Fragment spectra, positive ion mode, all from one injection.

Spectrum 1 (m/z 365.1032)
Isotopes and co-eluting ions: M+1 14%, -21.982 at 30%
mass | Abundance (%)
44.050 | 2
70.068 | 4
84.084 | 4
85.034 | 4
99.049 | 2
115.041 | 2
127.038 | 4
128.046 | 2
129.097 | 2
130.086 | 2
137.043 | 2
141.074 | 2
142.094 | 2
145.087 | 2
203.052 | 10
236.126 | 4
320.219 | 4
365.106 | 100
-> Tentative composition C12H22NaO11+. Another ion of the same compound would help confirm this. It comes off at 7.2 min.

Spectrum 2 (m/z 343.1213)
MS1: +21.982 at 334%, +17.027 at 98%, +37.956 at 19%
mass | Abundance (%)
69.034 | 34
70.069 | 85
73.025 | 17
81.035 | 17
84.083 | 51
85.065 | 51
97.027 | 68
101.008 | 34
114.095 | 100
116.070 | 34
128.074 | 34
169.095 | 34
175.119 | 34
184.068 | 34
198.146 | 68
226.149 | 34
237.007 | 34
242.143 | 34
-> Tentative composition C12H23O11+. Another ion of the same compound would help confirm this. Some main peaks are unassigned, so the spectrum may be mixed. It comes off at 7.2 min.

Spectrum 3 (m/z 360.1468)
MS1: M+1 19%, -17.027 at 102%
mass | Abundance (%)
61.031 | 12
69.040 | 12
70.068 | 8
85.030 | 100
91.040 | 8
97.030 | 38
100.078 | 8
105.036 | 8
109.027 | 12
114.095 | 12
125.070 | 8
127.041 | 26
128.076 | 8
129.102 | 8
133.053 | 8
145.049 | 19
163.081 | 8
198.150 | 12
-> Tentative composition C12H26NO11+. Likely class: Organooxygen compounds. (p = 0.86). It comes off at 7.2 min.
Peak assignments: 145.049 C6H9O4+; 127.041 C6H7O3+; 97.030 C5H5O2+; 91.040 C3H7O3+; 85.030 C4H5O2+

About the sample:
Source: Haliotis discus hannai
Instrument: ABI Sciex 5600 TripleTOF
This injection: treatment: 31 °C acute heat for 3 hours; method: positive ion mode, HILIC; material: hepatopancreas; acclimation: 30 °C for 62 days; chromatography: HILIC; Acquity UPLC BEH Amide (100 x 2.1mm, 1.7µm); heat exposure: group H exposure to 31°C for 3hours
Study: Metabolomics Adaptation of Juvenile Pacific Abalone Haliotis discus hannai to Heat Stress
